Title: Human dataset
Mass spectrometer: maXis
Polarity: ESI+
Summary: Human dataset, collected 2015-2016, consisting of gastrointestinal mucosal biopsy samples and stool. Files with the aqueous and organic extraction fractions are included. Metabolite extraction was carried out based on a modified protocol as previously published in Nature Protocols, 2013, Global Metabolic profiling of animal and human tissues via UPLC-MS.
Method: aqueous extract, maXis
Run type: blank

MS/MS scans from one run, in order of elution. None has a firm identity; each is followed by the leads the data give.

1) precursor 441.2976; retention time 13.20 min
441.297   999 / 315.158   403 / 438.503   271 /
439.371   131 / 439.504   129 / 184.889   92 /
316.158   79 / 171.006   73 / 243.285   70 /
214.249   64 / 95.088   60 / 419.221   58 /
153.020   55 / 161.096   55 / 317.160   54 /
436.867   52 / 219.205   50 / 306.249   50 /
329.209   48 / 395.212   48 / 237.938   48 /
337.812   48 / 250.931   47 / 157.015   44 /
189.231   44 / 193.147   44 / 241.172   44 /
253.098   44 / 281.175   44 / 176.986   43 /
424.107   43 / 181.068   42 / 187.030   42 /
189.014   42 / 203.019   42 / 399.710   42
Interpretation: Assigned ions: 315.158 C17H24NaO4+, 281.175 C16H25O4+, 189.014 C8H6NaO4+, 161.096 C11H13O+. Tentatively Diisononyl phthalate, CC(C)CCCCCCOC(=O)c1ccccc1C(=O)OCCCCCCC(C)C or a related isomer (C26H42O4, [M+Na]+).

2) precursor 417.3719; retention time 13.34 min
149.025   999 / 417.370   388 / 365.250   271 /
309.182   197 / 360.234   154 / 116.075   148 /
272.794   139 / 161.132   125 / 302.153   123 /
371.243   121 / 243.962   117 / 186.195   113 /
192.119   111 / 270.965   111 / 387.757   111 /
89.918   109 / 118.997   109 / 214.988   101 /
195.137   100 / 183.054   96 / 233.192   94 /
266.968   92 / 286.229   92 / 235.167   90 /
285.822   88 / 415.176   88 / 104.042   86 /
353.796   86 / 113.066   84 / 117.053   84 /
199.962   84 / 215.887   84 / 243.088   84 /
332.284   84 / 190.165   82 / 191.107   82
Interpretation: Fragments with one fitting formula: 161.132 C12H17+, 117.053 C5H9O3+. No confident formula. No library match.

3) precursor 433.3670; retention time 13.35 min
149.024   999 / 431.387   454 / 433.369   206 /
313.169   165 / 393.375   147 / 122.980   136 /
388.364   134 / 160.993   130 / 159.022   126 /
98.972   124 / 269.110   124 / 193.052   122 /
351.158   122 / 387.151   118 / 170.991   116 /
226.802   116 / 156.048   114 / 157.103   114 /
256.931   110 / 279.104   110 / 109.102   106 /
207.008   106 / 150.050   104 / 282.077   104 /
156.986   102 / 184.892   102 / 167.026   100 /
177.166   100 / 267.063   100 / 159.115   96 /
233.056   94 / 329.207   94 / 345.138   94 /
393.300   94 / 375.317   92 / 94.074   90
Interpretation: Ion formula probably C28H49O3+. Much of the strong signal is not assigned to this ion.

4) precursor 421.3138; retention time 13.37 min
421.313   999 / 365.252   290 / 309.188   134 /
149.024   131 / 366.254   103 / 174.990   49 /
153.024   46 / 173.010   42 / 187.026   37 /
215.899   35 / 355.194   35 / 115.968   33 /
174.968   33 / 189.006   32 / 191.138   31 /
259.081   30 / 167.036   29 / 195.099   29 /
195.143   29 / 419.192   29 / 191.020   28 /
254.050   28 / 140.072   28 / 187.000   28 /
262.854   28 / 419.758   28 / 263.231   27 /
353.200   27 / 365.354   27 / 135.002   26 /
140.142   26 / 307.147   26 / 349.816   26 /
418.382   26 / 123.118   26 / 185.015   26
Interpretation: Neutral losses: C4H8 to 365.252. Fragments with one fitting formula: 140.142 C9H18N+, 123.118 C9H15+. No confident formula. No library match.

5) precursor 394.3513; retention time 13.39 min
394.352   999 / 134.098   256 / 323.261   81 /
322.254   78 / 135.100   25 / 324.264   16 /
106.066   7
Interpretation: Ion formula probably C21H48NO5+. The call may need more than this one scan.

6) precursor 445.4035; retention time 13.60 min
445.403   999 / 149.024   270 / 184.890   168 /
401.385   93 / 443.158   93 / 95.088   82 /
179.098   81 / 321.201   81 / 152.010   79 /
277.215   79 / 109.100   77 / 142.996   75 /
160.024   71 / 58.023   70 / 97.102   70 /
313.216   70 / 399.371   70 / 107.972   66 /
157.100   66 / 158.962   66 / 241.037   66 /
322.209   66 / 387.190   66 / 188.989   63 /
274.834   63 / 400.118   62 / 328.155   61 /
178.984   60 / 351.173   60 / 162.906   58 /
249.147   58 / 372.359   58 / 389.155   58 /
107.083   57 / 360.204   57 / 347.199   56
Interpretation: Fragments with one fitting formula: 157.100 C12H13+, 142.996 C5H3O5+. No confident formula. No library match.

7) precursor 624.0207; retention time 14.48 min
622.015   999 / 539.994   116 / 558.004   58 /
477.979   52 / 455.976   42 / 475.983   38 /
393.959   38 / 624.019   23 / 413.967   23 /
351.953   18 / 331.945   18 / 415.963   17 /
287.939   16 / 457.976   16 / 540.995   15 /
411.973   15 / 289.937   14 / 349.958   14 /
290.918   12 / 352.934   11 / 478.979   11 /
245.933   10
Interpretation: Reads as inorganic or metal-containing ion. (p = 0.80)

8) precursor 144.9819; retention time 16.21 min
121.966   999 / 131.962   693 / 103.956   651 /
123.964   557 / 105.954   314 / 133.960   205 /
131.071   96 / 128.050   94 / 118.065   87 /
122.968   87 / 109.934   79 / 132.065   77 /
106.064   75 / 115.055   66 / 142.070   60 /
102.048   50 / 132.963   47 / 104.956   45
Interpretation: Reads as inorganic or metal-containing ion. (p = 0.80)

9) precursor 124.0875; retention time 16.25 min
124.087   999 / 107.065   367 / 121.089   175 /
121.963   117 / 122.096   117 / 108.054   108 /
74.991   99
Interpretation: The ion is C6H10N3+. This scan alone may not settle the call.

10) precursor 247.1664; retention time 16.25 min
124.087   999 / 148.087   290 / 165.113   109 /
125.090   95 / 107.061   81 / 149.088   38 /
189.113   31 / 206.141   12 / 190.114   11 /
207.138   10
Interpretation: Ion formula probably C12H19N6+. (p = 0.74)

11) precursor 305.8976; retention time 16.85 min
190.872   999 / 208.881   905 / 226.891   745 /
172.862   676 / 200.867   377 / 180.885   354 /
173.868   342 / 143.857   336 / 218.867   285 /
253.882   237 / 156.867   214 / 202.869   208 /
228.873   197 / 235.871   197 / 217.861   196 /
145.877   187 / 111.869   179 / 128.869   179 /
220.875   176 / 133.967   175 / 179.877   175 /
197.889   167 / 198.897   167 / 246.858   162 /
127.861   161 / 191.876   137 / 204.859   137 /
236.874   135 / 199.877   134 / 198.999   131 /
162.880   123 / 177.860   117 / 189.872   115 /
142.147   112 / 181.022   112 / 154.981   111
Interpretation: Reads as inorganic or metal-containing ion. This scan alone may not settle the call. (p = 0.72)

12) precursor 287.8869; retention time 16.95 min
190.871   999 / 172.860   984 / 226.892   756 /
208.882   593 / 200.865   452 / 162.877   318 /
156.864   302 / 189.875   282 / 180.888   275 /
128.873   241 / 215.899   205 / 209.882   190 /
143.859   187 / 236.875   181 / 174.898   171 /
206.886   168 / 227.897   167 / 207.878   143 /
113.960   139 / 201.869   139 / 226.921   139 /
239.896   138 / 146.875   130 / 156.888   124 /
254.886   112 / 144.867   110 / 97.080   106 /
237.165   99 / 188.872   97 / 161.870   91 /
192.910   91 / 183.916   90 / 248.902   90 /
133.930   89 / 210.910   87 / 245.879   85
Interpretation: Reads as inorganic or metal-containing ion. This scan alone may not settle the call. (p = 0.78)

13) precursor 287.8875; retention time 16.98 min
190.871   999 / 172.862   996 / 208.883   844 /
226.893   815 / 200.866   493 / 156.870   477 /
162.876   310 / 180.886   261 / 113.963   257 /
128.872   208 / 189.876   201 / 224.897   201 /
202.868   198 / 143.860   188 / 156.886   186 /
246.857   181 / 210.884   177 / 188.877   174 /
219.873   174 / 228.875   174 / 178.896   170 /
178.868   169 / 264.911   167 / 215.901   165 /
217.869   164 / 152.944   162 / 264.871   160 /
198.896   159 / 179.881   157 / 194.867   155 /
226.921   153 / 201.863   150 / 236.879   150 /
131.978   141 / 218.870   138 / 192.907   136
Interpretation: Reads as inorganic or metal-containing ion. (p = 0.80)
